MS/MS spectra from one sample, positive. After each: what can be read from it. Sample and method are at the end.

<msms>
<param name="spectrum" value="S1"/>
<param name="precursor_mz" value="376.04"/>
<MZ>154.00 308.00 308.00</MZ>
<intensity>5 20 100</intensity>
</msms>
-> [M+H]+ of C15H16Cl3N3O2: Prochloraz, CCCN(CCOc1c(Cl)cc(Cl)cc1Cl)C(=O)n1ccnc1. A better scan would help confirm this. tR 2068 s. Collision energy 35.
Possible structures for C15H16Cl3N3O2 [M+H]+ (probability): Prochloraz, CCCN(CCOc1c(Cl)cc(Cl)cc1Cl)C(=O)n1ccnc1: 91%; other: 9%

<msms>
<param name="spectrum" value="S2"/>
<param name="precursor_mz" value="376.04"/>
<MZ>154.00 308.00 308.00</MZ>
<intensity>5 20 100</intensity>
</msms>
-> [M+H]+ of C15H16Cl3N3O2: Prochloraz, CCCN(CCOc1c(Cl)cc(Cl)cc1Cl)C(=O)n1ccnc1. A better scan would help confirm this. tR 1931 s. Collision energy 35.
Possible structures for C15H16Cl3N3O2 [M+H]+ (probability): Prochloraz, CCCN(CCOc1c(Cl)cc(Cl)cc1Cl)C(=O)n1ccnc1: 91%; other: 9%

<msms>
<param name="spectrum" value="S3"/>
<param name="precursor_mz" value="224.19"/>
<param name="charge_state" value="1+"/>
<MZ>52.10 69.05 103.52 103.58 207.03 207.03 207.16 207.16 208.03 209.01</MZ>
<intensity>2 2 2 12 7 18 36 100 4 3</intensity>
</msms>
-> Best ion formula, uncertain: C10H26NO4+. This spectrum alone may not be enough to confirm it. tR 126 s. Collision energy 35.
Possible structures for C10H22O4 [M+NH4]+ (probability): COCC(C)OCC(C)OCC(C)O: 4%; 3-[3-(3-methoxypropoxy)propoxy]propan-1-ol, COCCCOCCCOCCCO: 3%; 1-[1-(2-methoxypropoxy)propan-2-yloxy]propan-2-ol, COC(C)COCC(C)OCC(C)O: 3%; other: 90%

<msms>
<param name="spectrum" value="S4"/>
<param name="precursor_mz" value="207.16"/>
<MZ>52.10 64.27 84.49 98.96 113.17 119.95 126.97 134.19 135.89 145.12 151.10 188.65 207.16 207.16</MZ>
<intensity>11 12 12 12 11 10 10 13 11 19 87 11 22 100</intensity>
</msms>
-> Best ion formula, uncertain: C10H23O4+. This spectrum alone may not be enough to confirm it. The spectrum may be mixed. tR 53 s. Collision energy 35.

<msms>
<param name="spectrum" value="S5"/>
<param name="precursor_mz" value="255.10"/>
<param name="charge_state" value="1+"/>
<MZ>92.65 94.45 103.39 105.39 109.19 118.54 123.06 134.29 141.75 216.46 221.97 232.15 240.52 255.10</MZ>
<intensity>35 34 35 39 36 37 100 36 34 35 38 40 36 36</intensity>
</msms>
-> Best ion formula, uncertain: C11H15N2O5+. This spectrum alone may not be enough to confirm it. tR 428 s. Collision energy 35.

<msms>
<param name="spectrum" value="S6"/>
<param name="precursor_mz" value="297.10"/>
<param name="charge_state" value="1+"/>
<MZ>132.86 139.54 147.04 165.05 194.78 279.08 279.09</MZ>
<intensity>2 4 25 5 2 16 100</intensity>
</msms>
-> Best ion formula, uncertain: C10H21N2O4S2+. This spectrum alone may not be enough to confirm it. tR 2192 s. Collision energy 35.

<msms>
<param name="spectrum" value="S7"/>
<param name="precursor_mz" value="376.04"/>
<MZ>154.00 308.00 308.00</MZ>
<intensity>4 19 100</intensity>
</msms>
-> [M+H]+ of C15H16Cl3N3O2: Prochloraz, CCCN(CCOc1c(Cl)cc(Cl)cc1Cl)C(=O)n1ccnc1. A better scan would help confirm this. tR 1554 s. Collision energy 35.
Possible structures for C15H16Cl3N3O2 [M+H]+ (probability): Prochloraz, CCCN(CCOc1c(Cl)cc(Cl)cc1Cl)C(=O)n1ccnc1: 91%; other: 9%

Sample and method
Study organism: Lotus japonicus
Instrument: LTQ-FT (Thermo Fisher Scientific)
This injection: ecotype: B-129; tissue: leaf; organism: Lotus japonicus
Project: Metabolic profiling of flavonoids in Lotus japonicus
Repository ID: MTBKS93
